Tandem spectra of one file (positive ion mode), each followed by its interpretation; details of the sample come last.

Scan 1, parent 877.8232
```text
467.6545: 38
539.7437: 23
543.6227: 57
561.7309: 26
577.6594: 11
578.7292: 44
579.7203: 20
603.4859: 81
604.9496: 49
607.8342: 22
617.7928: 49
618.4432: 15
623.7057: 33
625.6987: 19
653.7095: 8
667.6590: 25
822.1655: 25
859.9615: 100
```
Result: The ion is C56H109O6+. A better scan would help confirm this. Observed at 72.2 min.

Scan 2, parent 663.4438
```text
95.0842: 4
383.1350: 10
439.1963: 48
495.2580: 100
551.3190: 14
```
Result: Tentative formulas, best first: C36H64NaO9+ (79% of fragment height); C38H63O9+ (81% of fragment height). Observed at 73.3 min.

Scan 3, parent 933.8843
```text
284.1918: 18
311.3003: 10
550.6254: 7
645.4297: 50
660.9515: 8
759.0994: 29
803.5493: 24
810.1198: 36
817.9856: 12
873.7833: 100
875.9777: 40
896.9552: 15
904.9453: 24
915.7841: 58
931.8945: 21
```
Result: Tentative composition C60H117O6+. Observed at 73.5 min.

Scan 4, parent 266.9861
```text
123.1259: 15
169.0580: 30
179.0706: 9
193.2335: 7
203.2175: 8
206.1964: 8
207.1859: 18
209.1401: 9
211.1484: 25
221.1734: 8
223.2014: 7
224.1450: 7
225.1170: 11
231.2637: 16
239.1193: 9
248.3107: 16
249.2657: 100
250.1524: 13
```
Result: Reads as inorganic or metal-containing ion. A better scan would help confirm this. Observed at 74.6 min.

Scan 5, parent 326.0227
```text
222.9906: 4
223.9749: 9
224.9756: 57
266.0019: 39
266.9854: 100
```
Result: Reads as inorganic or metal-containing ion. Observed at 74.8 min.

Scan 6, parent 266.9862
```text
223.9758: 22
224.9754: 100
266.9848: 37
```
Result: Reads as inorganic or metal-containing ion. Observed at 75.6 min.

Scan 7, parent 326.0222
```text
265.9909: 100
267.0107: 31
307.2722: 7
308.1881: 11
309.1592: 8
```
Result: Reads as inorganic or metal-containing ion. A better scan would help confirm this. Observed at 75.8 min.

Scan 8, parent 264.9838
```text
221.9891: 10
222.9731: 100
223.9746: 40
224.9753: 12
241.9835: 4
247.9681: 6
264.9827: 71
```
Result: Reads as inorganic or metal-containing ion. Observed at 76.0 min.

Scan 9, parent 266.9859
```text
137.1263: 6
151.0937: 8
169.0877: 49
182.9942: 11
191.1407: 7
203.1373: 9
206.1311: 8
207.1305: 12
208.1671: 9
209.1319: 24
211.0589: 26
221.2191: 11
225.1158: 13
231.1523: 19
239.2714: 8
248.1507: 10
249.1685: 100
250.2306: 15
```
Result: Reads as inorganic or metal-containing ion. A better scan would help confirm this. Observed at 76.7 min.

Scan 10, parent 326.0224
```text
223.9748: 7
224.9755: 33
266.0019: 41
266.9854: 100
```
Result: Reads as inorganic or metal-containing ion. Observed at 76.8 min.

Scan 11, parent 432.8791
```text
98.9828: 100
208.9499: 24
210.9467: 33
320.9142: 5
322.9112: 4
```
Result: Reads as inorganic or metal-containing ion. Observed at 76.8 min.

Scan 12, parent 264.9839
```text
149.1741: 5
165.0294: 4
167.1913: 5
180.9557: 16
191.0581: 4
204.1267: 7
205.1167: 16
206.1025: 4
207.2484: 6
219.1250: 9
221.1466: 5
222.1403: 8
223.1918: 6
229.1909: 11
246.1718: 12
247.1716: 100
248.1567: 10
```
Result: Reads as inorganic or metal-containing ion. A better scan would help confirm this. Observed at 77.1 min.

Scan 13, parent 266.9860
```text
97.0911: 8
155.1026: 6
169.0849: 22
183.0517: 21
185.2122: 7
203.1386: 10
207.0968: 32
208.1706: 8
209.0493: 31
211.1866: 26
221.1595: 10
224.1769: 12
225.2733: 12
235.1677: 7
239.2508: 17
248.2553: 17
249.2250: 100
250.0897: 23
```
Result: Reads as inorganic or metal-containing ion. A better scan would help confirm this. Observed at 77.7 min.

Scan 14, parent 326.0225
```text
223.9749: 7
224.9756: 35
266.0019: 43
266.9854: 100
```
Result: Reads as inorganic or metal-containing ion. Observed at 77.8 min.

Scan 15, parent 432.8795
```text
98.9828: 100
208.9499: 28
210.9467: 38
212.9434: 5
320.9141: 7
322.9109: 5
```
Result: Reads as inorganic or metal-containing ion. Observed at 78.0 min.

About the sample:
Species: Homo sapiens
Acquired on: LTQ Orbitrap Velos
Treatment: pandemic H1N1 influenza virus (Cal04)
Strain: Calu-3
Time: 48 h
Method: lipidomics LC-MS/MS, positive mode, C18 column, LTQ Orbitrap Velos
Material: cultured lung cells, lipid extract
Extract: MPLEx chloroform/methanol, organic phase (lipids)
Project: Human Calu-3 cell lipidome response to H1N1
